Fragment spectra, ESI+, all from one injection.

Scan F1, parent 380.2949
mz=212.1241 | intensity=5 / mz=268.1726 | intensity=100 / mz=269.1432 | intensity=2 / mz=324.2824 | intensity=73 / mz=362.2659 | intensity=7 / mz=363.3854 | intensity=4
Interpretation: Composition C26H38NO+; not identified further. A better scan would help confirm this. Observed at 27.8 min.

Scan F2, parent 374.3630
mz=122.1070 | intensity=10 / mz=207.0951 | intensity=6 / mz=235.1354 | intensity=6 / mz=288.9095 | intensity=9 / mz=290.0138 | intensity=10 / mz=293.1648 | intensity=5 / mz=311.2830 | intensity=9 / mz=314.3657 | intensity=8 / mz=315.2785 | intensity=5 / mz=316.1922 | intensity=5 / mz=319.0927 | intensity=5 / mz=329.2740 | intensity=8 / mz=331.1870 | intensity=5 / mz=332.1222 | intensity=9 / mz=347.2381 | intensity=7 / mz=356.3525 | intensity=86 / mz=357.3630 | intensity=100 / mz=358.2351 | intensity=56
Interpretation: Ion formula probably C22H48NO3+. Observed at 27.9 min.

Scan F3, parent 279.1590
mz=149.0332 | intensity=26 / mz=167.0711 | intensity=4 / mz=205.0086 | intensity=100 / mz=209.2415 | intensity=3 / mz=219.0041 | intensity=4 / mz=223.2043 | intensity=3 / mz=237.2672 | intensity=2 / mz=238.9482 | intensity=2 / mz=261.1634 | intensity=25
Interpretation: Composition C16H23O4+; not identified further. A better scan would help confirm this. Much of the strong signal is not assigned to this ion. Observed at 28.0 min.

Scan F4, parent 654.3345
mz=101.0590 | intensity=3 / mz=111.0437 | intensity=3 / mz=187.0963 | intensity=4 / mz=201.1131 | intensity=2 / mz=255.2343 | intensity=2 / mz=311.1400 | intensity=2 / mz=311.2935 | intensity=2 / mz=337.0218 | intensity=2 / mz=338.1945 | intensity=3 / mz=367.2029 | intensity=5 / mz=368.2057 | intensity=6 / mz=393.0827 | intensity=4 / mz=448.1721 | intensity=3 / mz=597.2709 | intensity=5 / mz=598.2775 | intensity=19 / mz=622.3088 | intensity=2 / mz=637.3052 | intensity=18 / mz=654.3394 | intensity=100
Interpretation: Losses from the precursor: CH4O to 622.3088. Low-mass fragments fit 111.0437 C6H7O2+. Observed at 28.0 min.

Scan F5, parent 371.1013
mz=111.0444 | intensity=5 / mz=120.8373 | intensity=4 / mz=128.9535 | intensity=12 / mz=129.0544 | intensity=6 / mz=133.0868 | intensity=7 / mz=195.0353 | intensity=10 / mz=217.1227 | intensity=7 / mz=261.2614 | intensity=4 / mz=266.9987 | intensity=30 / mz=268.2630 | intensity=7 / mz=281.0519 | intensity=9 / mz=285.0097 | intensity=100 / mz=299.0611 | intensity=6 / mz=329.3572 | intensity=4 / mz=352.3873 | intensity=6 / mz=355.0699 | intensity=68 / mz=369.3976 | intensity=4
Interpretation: Low-mass fragments fit 129.0544 C6H9O3+, 111.0444 C6H7O2+. Observed at 28.0 min.

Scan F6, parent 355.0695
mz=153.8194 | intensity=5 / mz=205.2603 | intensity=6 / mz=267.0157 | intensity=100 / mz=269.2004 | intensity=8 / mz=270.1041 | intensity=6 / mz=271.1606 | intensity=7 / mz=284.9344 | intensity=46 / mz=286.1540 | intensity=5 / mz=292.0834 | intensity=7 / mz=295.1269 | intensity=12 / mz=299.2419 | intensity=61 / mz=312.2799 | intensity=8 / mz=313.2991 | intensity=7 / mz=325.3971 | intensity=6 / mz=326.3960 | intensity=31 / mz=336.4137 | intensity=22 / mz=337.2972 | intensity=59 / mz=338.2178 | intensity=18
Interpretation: Reads as siloxane background ion. A better scan would help confirm this. Observed at 28.4 min.

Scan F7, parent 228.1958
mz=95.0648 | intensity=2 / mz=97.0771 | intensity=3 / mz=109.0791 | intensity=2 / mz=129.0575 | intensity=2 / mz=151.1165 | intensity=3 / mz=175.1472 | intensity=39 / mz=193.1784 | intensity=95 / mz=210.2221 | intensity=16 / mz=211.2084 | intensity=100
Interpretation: Composition C13H26NO2+; not identified further. A better scan would help confirm this. Much of the strong signal is not assigned to this ion. Observed at 28.5 min.

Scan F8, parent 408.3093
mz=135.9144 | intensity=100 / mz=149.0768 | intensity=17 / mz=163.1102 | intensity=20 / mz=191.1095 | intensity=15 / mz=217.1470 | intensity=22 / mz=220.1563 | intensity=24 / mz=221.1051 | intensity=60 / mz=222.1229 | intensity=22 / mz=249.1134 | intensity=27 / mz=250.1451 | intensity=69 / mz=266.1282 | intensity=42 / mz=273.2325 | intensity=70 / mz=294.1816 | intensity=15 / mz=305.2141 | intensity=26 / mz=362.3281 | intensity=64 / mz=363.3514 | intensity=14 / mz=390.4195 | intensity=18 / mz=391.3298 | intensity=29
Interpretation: Ion formula probably C24H42NO4+. A better scan would help confirm this. Observed at 28.6 min.

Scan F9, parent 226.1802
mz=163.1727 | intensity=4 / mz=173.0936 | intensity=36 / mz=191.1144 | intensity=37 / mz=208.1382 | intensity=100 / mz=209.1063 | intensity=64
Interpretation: Composition C13H24NO2+; not identified further. A better scan would help confirm this. Much of the strong signal is not assigned to this ion. Observed at 28.7 min.

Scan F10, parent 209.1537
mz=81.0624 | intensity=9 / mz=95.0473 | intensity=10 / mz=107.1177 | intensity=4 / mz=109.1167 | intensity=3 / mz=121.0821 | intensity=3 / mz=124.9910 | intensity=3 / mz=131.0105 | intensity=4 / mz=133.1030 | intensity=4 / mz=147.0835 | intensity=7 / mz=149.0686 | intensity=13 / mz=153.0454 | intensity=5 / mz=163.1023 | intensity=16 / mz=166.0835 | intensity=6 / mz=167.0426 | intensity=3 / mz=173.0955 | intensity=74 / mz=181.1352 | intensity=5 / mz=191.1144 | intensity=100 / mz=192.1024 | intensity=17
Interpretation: Composition C13H21O2+; not identified further. A better scan would help confirm this. Much of the strong signal is not assigned to this ion. Observed at 28.7 min.

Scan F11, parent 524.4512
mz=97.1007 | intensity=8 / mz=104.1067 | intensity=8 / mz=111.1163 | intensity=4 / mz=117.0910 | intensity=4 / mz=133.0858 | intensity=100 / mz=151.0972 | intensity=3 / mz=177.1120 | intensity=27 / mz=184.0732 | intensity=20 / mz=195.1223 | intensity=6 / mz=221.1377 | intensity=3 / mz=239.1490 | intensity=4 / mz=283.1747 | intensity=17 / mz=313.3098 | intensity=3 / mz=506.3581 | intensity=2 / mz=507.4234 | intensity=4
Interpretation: Tentatively CCCCCCCCCCCCCCCCOCCOCCOCCOCCOCCOCCO or a related isomer (C28H58O7, [M+NH4]+). Observed at 29.0 min.
Structure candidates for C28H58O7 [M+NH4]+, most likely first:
  0.29 CCCCCCCCCCCCCCCCOCCOCCOCCOCCOCCOCCO
  0.71 not listed
Assigned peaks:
  507.4234 = C28H59O7+ (NH3 lost)
  283.1747 = C12H27O7+
  239.1490 = C10H23O6+
  195.1223 = C8H19O5+
  117.0910 = C6H13O2+
  97.1007 = C7H13+

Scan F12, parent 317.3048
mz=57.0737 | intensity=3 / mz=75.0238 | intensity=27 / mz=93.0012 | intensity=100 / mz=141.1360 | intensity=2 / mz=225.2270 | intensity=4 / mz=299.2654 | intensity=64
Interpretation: Composition C19H41O3+; not identified further. A better scan would help confirm this. Much of the strong signal is not assigned to this ion. Observed at 29.3 min.

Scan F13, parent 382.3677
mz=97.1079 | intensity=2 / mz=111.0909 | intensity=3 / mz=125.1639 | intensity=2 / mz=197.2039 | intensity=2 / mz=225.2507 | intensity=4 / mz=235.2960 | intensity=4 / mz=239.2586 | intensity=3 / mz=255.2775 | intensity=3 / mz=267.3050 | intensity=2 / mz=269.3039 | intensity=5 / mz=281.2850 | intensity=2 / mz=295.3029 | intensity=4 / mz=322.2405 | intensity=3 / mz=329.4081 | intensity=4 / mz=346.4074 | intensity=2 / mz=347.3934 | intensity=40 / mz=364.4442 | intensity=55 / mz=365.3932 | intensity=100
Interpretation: Ion formula probably C24H48NO2+. Much of the strong signal is not assigned to this ion. Observed at 29.4 min.

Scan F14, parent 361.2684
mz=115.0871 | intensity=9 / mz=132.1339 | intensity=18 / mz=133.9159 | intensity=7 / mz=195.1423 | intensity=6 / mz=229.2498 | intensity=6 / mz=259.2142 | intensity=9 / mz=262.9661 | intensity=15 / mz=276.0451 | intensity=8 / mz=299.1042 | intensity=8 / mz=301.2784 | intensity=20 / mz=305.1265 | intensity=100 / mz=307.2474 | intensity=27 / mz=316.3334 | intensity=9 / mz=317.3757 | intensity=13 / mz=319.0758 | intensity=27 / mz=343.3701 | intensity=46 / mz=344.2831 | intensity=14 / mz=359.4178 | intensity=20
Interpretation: Low-mass fragments fit 115.0871 C5H11N2O+. Observed at 29.5 min.

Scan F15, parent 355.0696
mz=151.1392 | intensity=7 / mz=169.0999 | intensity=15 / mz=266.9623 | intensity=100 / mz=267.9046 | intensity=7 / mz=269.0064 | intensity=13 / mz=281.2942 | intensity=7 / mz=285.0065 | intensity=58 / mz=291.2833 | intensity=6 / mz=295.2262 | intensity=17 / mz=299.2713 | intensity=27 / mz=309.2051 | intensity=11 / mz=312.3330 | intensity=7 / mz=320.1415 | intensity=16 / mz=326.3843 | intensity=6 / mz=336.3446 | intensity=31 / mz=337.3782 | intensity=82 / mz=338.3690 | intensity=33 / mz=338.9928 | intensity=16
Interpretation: Reads as siloxane background ion. A better scan would help confirm this. Observed at 29.6 min.

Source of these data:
Species: Homo sapiens
Instrument: LTQ Orbitrap Velos
Run details: treatment: mock infection (no virus); method: lipidomics LC-MS/MS, positive mode, HSS T3, LTQ Orbitrap Velos; material: primary lung fibroblasts; time: 48 h
Title: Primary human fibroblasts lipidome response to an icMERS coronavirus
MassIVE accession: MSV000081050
